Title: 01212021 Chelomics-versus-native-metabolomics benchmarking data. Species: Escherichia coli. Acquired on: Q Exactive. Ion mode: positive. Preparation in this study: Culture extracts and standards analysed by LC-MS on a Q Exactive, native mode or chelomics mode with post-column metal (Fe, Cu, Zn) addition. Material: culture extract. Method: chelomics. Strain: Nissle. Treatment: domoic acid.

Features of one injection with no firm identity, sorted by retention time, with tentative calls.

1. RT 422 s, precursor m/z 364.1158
strong (>30%): 190.032 [C10H8NOS+] 364.115 [C17H22N3O2S2+ precursor]
medium (5-30%): 173.074 [C7H13N2OS+] 211.090 [C10H15N2OS+] 234.976 278.964
weak (<5%): 123.092 [C7H11N2+] 141.102 [C7H13N2O+] 193.991 224.020 [C10H10NOS2+] 232.960 245.077 [C10H17N2OS2+] 252.986 278.031 [C13H12NO2S2+] 312.790
-> Likely formula C17H21N3O2S2 ([M+H]+, ion C17H22N3O2S2+). This scan alone may not settle the call.

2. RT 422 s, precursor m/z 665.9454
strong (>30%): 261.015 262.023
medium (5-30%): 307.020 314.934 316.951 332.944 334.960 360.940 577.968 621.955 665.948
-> Reads as inorganic or metal-containing ion.

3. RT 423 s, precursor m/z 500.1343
strong (>30%): 190.032 [C10H8NOS+] 365.099 [C17H21N2O3S2+] 500.135 [C21H30N3O5S3+ precursor]
medium (5-30%): 81.071 [C6H9+] 113.042 [C6H9S+] 159.048 [C7H11O2S+] 161.071 [C9H9N2O+] 173.071 [C10H9N2O+] 186.059 [C8H12NO2S+] 200.074 [C9H14NO2S+] 207.059 [C10H11N2OS+] 212.074 [C10H14NO2S+] 294.083 [C11H20NO4S2+] 295.057 [C13H15N2O2S2+] 383.110 [C17H23N2O4S2+]
weak (<5%): 136.043 [C4H10NO2S+]
-> Likely formula C21H29N3O5S3 ([M+H]+, ion C21H30N3O5S3+).

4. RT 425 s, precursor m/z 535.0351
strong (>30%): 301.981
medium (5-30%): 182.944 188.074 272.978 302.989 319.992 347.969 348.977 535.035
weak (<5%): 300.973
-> Reads as inorganic or metal-containing ion.

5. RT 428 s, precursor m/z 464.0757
strong (>30%): 291.026 [C13H11N2O2S2+]
medium (5-30%): 203.027 [C10H7N2OS+] 261.015 [C12H9N2OS2+] 464.077 [C20H22N3O4S3+ precursor]
-> Best ion formula, uncertain: C20H22N3O4S3+. This scan alone may not settle the call.
Ranked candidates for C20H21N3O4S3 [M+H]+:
  CC(C1=NC(C)(C(=O)O)CS1)C(O)C1CSC(c2csc(-c3ccccc3O)n2)=N1 (in silico) 10%
  none of these 90%

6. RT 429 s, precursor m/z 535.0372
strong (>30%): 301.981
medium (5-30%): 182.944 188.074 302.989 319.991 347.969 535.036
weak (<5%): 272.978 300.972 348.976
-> Reads as inorganic or metal-containing ion.

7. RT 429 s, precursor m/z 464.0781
strong (>30%): 291.026 [C13H11N2O2S2+]
medium (5-30%): 203.028 [C10H7N2OS+] 261.015 [C12H9N2OS2+] 464.077 [C20H22N3O4S3+ precursor]
-> Best ion formula, uncertain: C20H22N3O4S3+. This scan alone may not settle the call.
Ranked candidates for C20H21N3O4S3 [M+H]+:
  CC(C1=NC(C)(C(=O)O)CS1)C(O)C1CSC(c2csc(-c3ccccc3O)n2)=N1 (in silico) 10%
  none of these 90%

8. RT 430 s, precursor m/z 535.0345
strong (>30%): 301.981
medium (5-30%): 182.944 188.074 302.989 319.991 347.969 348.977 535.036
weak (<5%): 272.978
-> Reads as inorganic or metal-containing ion.

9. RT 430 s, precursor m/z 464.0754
strong (>30%): 291.026 [C13H11N2O2S2+]
medium (5-30%): 203.028 [C10H7N2OS+] 261.015 [C12H9N2OS2+] 464.077 [C20H22N3O4S3+ precursor]
-> Best ion formula, uncertain: C20H22N3O4S3+. This scan alone may not settle the call.
Ranked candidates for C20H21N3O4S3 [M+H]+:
  CC(C1=NC(C)(C(=O)O)CS1)C(O)C1CSC(c2csc(-c3ccccc3O)n2)=N1 (in silico) 10%
  none of these 90%

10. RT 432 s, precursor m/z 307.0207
strong (>30%): 219.989 [C10H6NOS2+] 261.015 [C12H9N2OS2+] 307.021 [C13H11N2O3S2+ precursor]
medium (5-30%): 187.984 [C6H6NO2S2+] 203.027 [C10H7N2OS+] 229.043 [C12H9N2OS+]
weak (<5%): 86.990 [C3H3OS+] 105.001 [C3H5O2S+] 141.978 [C5H4NS2+] 263.031 [C12H11N2OS2+]
-> [M+H]+ of C13H10N2O3S2; best candidate, uncertain: O=C(O)C1CSC(c2csc(-c3ccccc3O)n2)=N1.
Ranked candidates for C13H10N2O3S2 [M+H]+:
  O=C(O)C1CSC(c2csc(-c3ccccc3O)n2)=N1 53%
  C=COc1ccc2nc(C3=NC(C(=O)O)CS3)sc2c1 4%
  none of these 43%

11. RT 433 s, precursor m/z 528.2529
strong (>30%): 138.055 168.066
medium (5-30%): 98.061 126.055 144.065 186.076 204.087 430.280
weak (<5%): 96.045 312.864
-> Fragments with one fitting formula: 144.065 C6H10NO3+, 98.061 C5H8NO+. Formula: undetermined. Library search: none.

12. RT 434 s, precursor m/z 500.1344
strong (>30%): 190.032 [C10H8NOS+] 365.099 [C17H21N2O3S2+] 500.135 [C21H30N3O5S3+ precursor]
medium (5-30%): 81.071 [C6H9+] 113.042 [C6H9S+] 136.043 [C4H10NO2S+] 161.071 [C9H9N2O+] 173.071 [C10H9N2O+] 186.058 [C8H12NO2S+] 200.074 [C9H14NO2S+] 207.059 [C10H11N2OS+] 212.074 [C10H14NO2S+] 294.083 [C11H20NO4S2+] 295.057 [C13H15N2O2S2+] 313.008 383.110 [C17H23N2O4S2+]
weak (<5%): 159.047 [C7H11O2S+] 180.048 [C9H10NOS+]
-> Likely formula C21H29N3O5S3 ([M+H]+, ion C21H30N3O5S3+).

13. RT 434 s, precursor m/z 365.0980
strong (>30%): 212.074 [C10H14NO2S+] 365.099 [C17H21N2O3S2+ precursor]
medium (5-30%): 190.032 [C10H8NOS+] 200.074 [C9H14NO2S+] 246.062 [C10H16NO2S2+]
weak (<5%): 182.064 [C9H12NOS+]
-> Best ion formula, uncertain: C17H21N2O3S2+.

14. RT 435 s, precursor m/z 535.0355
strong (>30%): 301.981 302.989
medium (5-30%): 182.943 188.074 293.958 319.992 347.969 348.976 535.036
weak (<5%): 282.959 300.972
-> Reads as inorganic or metal-containing ion.

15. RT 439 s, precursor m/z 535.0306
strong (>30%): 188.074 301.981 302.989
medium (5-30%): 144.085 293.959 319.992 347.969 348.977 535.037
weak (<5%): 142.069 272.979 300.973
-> Reads as inorganic or metal-containing ion.

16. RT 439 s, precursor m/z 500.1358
strong (>30%): 190.032 [C10H8NOS+] 365.099 [C17H21N2O3S2+] 500.135 [C21H30N3O5S3+ precursor]
medium (5-30%): 113.042 [C6H9S+] 136.043 [C4H10NO2S+] 161.071 [C9H9N2O+] 180.048 [C9H10NOS+] 186.059 [C8H12NO2S+] 200.074 [C9H14NO2S+] 207.059 [C10H11N2OS+] 212.074 [C10H14NO2S+] 294.083 [C11H20NO4S2+] 295.057 [C13H15N2O2S2+] 383.109 [C17H23N2O4S2+]
weak (<5%): 81.071 [C6H9+] 159.047 [C7H11O2S+] 173.071 [C10H9N2O+]
-> Likely formula C21H29N3O5S3 ([M+H]+, ion C21H30N3O5S3+).
